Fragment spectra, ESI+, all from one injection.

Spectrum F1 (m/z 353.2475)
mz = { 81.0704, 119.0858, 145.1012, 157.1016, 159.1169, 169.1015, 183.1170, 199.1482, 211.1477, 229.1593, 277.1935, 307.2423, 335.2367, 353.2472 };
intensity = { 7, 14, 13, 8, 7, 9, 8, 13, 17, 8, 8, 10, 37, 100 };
ann = ["C6H9+", "C9H11+", "C11H13+", "C12H13+", "C12H15+", "C13H13+", "C14H15+", "C15H19+", "C16H19+", "C16H21O+", "", "C23H31+ loss of CH2O2", "C24H31O+ loss of H2O", "precursor"]
Likely formula C24H36O4 ([M+H-2H2O]+, ion C24H33O2+). Elutes at 329 s.
Possible structures (probability): 3,12-Diketocholanic acid, CC(CCC(=O)O)C1CCC2C3CCC4CC(=O)CCC4(C)C3CC(=O)C12C as [M+H-2H2O]+, p=0.46; 3-Oxo-5beta-chola-8(14),11-dien-24-oic Acid, CC(CCC(=O)O)C1CCC2=C3CCC4CC(=O)CCC4(C)C3C=CC21C as [M+H-H2O]+, p=0.06; 7,12-Dioxo-5beta-cholan-24-oic acid, CC(CCC(=O)O)C1CCC2C3C(=O)CC4CCCCC4(C)C3CC(=O)C12C as [M+H-2H2O]+, p=0.03; something else, p=0.45

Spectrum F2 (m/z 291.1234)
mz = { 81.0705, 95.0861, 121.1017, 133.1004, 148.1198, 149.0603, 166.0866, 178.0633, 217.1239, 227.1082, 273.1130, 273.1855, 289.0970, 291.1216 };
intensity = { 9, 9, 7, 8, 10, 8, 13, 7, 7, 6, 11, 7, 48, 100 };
The ion is C16H19O5+. A better scan would help confirm this. Elutes at 270 s.

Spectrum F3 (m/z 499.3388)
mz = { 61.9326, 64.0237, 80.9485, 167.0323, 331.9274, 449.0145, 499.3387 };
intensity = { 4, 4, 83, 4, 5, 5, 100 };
Ion formula probably C29H48NaO5+. This ion alone may not settle the call. Elutes at 469 s.

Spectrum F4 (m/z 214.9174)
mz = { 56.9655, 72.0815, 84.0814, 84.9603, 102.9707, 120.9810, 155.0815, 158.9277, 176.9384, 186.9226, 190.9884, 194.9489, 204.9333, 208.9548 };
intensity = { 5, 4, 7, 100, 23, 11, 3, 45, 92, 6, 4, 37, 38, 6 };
Reads as inorganic or metal-containing ion. Elutes at 18 s.

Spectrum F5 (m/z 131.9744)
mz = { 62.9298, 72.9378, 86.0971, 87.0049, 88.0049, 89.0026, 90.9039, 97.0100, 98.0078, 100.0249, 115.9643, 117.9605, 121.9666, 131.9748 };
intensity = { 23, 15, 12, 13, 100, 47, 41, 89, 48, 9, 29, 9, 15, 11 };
Unassigned. Elutes at 445 s.

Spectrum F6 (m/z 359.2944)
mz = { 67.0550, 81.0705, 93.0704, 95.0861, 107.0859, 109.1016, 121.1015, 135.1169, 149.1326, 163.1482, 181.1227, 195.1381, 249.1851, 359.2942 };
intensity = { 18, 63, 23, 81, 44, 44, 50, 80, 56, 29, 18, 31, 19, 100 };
ann = ["C5H7+", "C6H9+", "C7H9+", "C7H11+", "C8H11+", "C8H13+", "C9H13+", "C10H15+", "C11H17+", "C12H19+", "C11H17O2+", "C12H19O2+", "C16H25O2+", "precursor"]
Tentatively Lithocholic acid, CC(CCC(=O)O)C1CCC2C3CCC4CC(O)CCC4(C)C3CCC12C (C24H40O3, [M+H-H2O]+). Elutes at 395 s.
Possible structures for C24H40O3 [M+H-H2O]+ (probability): Lithocholic acid, CC(CCC(=O)O)C1CCC2C3CCC4CC(O)CCC4(C)C3CCC12C, p=0.61; CC(CCC(=O)O)C1CCC2C3CCC4CCCC(O)C4(C)C3CCC12C, p=0.04; 7alpha-Hydroxy-5beta-cholan-24-oic Acid, CC(CCC(=O)O)C1CCC2C3C(O)CC4CCCCC4(C)C3CCC12C, p=0.03; something else, p=0.32

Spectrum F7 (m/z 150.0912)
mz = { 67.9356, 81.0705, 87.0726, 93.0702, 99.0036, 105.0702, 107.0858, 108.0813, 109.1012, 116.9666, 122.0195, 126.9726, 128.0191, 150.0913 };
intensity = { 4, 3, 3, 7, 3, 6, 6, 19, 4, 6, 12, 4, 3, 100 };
Likely formula C9H11NO ([M+H]+, ion C9H12NO+). Elutes at 219 s.

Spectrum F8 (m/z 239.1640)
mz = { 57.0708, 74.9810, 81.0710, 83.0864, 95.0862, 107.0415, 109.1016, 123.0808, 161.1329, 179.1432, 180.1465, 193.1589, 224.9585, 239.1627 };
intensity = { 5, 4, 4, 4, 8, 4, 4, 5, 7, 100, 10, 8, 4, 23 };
ann = ["C4H9+", "", "C6H9+", "", "C7H11+", "", "", "C8H11O+", "C12H17+ loss of C2H6O3", "C12H19O+ loss of C2H4O2", "", "C13H21O+ loss of CH2O2", "", "precursor"]
[M+H]+ of C14H22O3; a weak lead is 3,4-Dimethyl-5-pentyl-2-furanpropanoic acid, CCCCCc1oc(CCC(=O)O)c(C)c1C or something close to it. Elutes at 372 s.
Possible structures for C14H22O3 [M+H]+ (probability): 3,4-Dimethyl-5-pentyl-2-furanpropanoic acid, CCCCCc1oc(CCC(=O)O)c(C)c1C, p=0.43; something else, p=0.57

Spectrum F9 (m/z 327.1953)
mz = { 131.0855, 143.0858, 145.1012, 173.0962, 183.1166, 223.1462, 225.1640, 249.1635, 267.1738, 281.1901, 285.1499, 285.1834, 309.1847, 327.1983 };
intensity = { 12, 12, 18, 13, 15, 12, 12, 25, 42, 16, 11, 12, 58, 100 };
Losses from the precursor: H2O to 309.1847, C3H6 to 285.1499, CH2O2 to 281.1901, C2H4O2 to 267.1738. Small ions: 145.1012 C11H13+, 143.0858 C11H11+, 131.0855 C10H11+. Elutes at 192 s.

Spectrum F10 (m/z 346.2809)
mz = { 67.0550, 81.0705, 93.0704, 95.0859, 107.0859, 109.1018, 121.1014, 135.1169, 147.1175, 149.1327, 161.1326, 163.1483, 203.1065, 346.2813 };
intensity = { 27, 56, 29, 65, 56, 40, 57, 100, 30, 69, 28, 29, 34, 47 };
Small ions: 135.1169 C10H15+, 121.1014 C9H13+, 109.1018 C8H13+, 107.0859 C8H11+, 95.0859 C7H11+, 93.0704 C7H9+. Elutes at 282 s.

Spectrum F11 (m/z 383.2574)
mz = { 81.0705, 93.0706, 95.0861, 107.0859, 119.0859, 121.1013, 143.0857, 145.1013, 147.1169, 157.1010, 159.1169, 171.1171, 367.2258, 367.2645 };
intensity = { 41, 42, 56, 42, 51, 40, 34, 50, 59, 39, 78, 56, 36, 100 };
ann = ["C6H9+", "C7H9+", "C7H11+", "C8H11+", "C9H11+", "C9H13+", "C11H11+", "C11H13+", "C11H15+", "C12H13+", "C12H15+", "C13H15+", "", ""]
Ion formula probably C25H35O3+. Elutes at 275 s.

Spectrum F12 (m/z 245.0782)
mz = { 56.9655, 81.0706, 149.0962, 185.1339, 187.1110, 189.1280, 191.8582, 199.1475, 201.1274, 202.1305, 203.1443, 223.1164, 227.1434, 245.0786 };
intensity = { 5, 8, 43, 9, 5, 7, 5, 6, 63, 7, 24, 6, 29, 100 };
The ion is C12H14NaO4+. This ion alone may not settle the call. Elutes at 298 s.

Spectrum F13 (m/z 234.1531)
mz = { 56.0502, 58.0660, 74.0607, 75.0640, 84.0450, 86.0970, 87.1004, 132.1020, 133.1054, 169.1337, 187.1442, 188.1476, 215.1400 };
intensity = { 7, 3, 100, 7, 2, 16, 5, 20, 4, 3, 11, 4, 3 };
[M+H]+ of C10H20N2O4; a weak lead is Ile-Thr, CCC(C)C(N)C(=O)NC(C(=O)O)C(C)O or something close to it. The selected precursor is its M+1 isotope peak. Elutes at 38 s.

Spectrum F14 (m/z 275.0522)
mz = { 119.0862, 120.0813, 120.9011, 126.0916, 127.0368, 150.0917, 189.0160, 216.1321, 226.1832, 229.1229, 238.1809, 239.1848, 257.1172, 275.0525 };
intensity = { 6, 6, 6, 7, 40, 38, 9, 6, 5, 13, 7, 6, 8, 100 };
Small ions: 119.0862 C9H11+. Elutes at 187 s.

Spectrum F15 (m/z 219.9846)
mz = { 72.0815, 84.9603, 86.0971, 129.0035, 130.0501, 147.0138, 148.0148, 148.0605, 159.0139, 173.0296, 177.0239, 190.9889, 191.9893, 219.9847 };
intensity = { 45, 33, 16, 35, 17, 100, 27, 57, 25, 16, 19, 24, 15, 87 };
Losses from the precursor: CO to 191.9893. Elutes at 16 s.

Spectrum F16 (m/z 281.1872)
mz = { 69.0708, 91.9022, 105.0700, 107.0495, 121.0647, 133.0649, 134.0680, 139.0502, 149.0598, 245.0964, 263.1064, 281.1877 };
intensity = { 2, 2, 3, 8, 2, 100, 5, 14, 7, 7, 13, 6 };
ann = ["", "", "", "C7H7O+", "", "C9H9O+", "", "C6H7N2O2+", "C9H9O2+", "", "", "precursor"]
Ion formula probably C15H25N2O3+. Elutes at 214 s.

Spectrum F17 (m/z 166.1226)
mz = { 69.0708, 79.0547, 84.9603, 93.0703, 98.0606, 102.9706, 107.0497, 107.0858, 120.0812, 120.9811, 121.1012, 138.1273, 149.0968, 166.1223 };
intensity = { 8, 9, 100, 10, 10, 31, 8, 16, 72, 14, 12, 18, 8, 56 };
The ion is C10H16NO+. Elutes at 178 s.

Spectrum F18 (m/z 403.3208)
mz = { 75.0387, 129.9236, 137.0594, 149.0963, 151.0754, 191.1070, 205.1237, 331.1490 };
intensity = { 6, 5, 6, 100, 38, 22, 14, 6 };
ann = ["", "", "C8H9O2+", "C10H13O+", "C9H11O2+", "C12H15O2+", "", ""]
Ion formula probably C26H43O3+. Elutes at 432 s.

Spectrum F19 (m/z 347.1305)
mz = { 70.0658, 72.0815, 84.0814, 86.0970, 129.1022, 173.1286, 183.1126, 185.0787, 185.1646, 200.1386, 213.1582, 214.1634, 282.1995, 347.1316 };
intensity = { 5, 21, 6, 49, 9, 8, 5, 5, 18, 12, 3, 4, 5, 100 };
Small ions: 129.1022 C6H13N2O+, 86.0970 C5H12N+, 84.0814 C5H10N+. Commonly read as 86.0970 (leucine or isoleucine immonium), though other structures fit. Elutes at 31 s.

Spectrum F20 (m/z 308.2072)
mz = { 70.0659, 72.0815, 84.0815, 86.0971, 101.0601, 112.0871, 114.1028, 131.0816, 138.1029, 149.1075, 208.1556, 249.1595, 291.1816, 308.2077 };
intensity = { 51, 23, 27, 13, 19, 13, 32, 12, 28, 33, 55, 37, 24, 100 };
Losses from the precursor: NH3 to 291.1816. Small ions: 149.1075 C9H13N2+, 138.1029 C7H12N3+, 131.0816 C5H11N2O2+, 114.1028 C5H12N3+, 112.0871 C5H10N3+, 101.0601 C5H9O2+. Elutes at 26 s.

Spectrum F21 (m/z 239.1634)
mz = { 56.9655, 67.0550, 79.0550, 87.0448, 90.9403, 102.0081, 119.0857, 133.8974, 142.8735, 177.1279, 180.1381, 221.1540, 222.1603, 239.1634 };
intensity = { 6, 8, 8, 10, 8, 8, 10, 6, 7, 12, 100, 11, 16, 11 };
The ion is C14H23O3+. A better scan would help confirm this. Elutes at 203 s.

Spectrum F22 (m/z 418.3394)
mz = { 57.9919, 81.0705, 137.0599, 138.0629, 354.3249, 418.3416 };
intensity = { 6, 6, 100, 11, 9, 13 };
Ion formula probably C27H45O3+. The selected precursor is its M+1 isotope peak. Elutes at 432 s.

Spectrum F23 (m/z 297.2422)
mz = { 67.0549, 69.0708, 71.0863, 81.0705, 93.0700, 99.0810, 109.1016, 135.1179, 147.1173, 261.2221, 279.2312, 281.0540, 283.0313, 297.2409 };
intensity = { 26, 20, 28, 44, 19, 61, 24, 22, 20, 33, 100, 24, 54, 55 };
Losses from the precursor: H2O to 279.2312, 2 H2O to 261.2221. Small ions: 109.1016 C8H13+, 99.0810 C6H11O+, 93.0700 C7H9+. Elutes at 406 s.

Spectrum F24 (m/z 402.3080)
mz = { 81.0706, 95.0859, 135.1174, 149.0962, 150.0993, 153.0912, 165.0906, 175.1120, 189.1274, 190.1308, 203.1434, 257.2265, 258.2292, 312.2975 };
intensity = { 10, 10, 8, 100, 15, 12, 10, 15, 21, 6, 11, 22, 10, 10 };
Ion formula probably C26H41O3+. The selected precursor is its M+1 isotope peak. Elutes at 458 s.

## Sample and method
Organism or sample type: Rattus norvegicus
Instrument: Q Exactive
Sample: time: time point 4; extract: methanol-water methanol-water (1:1); latitude and longitude as deposited: 42.06 N, 87.67 W; strain: Sprague Dawley; treatment: control diet; method: C18 reverse phase, positive mode, Q Exactive; sleep: sleep deprivation; material: feces
Dataset: ONR Primary - Stool and Plasma
Keywords: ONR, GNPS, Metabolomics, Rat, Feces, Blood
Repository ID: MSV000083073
